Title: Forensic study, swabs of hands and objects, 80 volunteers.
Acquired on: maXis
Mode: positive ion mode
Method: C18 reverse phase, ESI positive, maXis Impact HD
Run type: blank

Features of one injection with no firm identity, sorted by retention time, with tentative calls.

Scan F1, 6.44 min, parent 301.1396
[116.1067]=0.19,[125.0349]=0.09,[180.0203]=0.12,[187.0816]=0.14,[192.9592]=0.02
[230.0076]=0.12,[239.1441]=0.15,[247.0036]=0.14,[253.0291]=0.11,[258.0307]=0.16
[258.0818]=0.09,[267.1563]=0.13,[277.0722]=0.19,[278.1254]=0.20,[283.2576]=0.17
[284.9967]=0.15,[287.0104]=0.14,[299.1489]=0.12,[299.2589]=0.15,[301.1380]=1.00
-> The ion is C16H22NaO4+. This ion alone may not settle the call. Some main peaks are unassigned, so the spectrum may be mixed.

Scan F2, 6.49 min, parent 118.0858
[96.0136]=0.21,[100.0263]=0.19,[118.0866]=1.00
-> Tentative composition C5H12NO2+. This scan alone may not settle the call.

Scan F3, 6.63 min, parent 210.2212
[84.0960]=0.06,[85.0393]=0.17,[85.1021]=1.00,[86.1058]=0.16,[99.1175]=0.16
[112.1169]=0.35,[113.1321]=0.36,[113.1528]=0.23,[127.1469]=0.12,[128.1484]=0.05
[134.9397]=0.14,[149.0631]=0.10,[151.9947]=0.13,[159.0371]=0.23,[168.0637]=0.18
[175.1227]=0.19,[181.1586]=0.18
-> Tentative composition C14H28N+.

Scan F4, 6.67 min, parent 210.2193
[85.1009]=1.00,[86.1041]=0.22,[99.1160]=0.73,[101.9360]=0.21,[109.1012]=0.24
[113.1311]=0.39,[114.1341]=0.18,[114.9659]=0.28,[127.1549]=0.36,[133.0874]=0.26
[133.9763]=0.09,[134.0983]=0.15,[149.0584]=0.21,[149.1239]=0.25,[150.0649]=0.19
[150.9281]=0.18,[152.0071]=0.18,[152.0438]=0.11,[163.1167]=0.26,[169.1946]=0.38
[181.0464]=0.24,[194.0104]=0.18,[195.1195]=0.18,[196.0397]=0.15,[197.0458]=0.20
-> The ion is C14H28N+. This scan alone may not settle the call. Some main peaks are unassigned, so the spectrum may be mixed.

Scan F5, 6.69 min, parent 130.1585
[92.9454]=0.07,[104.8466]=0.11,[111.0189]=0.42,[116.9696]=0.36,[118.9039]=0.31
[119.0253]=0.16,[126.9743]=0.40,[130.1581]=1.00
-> Tentative composition C8H20N+. Some main peaks are unassigned, so the spectrum may be mixed.

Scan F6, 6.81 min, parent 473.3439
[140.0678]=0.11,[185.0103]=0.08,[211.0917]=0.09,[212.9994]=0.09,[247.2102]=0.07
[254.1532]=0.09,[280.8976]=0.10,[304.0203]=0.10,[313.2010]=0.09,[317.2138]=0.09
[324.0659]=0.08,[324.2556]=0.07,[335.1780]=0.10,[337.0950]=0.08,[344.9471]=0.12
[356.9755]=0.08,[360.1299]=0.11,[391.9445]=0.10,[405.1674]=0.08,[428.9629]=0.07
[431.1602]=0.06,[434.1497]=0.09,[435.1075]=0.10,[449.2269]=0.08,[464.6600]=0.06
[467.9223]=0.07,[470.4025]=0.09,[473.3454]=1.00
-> The ion is C24H50NaO7+. This ion alone may not settle the call.

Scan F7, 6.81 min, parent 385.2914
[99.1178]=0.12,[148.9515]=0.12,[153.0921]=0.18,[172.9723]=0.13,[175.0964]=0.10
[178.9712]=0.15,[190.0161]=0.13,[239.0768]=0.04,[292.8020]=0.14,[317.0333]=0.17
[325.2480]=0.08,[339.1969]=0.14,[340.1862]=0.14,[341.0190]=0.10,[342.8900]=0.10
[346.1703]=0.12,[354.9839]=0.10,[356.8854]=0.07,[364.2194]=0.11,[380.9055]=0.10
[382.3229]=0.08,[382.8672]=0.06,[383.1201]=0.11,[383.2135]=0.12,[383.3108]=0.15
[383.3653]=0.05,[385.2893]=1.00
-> The ion is C20H42NaO5+. This ion alone may not settle the call. Some main peaks are unassigned, so the spectrum may be mixed.

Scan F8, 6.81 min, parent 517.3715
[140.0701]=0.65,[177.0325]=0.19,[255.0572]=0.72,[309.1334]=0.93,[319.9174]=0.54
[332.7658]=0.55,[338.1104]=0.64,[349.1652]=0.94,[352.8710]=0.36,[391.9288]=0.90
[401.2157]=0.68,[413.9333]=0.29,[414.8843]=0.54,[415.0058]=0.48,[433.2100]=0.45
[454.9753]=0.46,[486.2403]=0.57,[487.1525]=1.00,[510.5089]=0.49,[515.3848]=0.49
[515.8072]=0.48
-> Tentative composition C26H54NaO8+. This ion alone may not settle the call. Some main peaks are unassigned, so the spectrum may be mixed.

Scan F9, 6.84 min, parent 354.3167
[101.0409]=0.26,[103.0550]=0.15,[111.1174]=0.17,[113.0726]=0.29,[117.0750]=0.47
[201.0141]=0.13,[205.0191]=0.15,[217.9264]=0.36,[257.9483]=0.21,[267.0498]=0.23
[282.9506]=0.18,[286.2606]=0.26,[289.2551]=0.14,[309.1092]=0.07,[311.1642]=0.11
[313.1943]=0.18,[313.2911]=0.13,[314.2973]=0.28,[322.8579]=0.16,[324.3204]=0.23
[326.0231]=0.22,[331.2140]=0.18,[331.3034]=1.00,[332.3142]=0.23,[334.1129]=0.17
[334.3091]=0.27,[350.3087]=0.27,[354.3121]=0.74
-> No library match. Formula: undetermined. Mass differences fit HF to 334.3091.

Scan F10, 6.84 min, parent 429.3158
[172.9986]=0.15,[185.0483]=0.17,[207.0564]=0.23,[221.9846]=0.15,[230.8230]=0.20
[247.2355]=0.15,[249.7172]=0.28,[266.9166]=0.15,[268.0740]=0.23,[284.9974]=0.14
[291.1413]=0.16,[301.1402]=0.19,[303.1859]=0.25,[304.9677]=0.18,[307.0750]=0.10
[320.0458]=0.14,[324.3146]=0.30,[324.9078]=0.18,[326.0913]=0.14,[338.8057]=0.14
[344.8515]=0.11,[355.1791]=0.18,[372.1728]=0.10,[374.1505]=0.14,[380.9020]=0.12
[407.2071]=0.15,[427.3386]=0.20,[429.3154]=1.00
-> Tentative composition C22H46NaO6+. This ion alone may not settle the call. Some main peaks are unassigned, so the spectrum may be mixed.

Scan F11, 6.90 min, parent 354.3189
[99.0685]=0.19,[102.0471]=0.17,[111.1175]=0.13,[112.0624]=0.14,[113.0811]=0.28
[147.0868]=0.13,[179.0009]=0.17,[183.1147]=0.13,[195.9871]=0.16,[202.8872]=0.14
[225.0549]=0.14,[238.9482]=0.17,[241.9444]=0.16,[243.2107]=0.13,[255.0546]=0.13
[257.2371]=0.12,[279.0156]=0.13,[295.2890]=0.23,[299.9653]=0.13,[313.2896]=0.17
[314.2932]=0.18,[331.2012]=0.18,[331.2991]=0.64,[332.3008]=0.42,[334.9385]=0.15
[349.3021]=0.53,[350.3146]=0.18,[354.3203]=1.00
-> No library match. Formula: undetermined.

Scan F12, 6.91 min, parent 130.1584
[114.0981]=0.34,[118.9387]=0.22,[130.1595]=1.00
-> Tentative composition C8H20N+. This scan alone may not settle the call.

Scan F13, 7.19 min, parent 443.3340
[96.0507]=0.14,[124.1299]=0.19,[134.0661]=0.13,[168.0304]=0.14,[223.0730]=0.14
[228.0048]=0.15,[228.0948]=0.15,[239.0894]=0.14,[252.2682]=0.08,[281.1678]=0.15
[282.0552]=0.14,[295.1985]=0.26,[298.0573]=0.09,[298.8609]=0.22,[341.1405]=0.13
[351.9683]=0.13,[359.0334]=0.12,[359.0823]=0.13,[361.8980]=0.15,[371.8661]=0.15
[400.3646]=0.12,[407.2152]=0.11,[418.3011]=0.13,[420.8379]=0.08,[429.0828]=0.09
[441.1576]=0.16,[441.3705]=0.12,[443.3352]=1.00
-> Tentative composition C23H48NaO6+. This ion alone may not settle the call. Some main peaks are unassigned, so the spectrum may be mixed.

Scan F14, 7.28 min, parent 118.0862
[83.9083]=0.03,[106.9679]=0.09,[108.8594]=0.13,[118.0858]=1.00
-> Tentative composition C5H12NO2+.

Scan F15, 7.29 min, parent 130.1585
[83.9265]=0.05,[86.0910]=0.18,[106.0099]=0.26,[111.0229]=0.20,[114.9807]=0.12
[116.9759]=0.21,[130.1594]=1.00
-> Tentative composition C8H20N+.

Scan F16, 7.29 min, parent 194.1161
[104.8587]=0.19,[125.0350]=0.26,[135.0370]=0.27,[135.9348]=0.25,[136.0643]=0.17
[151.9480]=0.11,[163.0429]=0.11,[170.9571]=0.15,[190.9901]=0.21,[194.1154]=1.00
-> Tentative composition C11H16NO2+. This scan alone may not settle the call. Some main peaks are unassigned, so the spectrum may be mixed.

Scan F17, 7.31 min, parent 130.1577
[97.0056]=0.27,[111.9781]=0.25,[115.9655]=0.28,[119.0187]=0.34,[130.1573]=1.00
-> Tentative composition C8H20N+. This scan alone may not settle the call.

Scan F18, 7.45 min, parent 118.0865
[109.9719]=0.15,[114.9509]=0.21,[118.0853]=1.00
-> Tentative composition C5H12NO2+. This scan alone may not settle the call.

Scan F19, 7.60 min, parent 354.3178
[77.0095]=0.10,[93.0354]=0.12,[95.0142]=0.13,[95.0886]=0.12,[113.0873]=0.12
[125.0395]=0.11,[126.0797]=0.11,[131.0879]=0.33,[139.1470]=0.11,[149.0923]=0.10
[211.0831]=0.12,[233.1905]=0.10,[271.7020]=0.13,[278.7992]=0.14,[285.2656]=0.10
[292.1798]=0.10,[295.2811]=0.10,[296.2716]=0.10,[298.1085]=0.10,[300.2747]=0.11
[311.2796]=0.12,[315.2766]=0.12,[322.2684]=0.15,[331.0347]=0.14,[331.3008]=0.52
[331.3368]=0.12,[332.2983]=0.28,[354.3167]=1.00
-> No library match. Formula: undetermined.
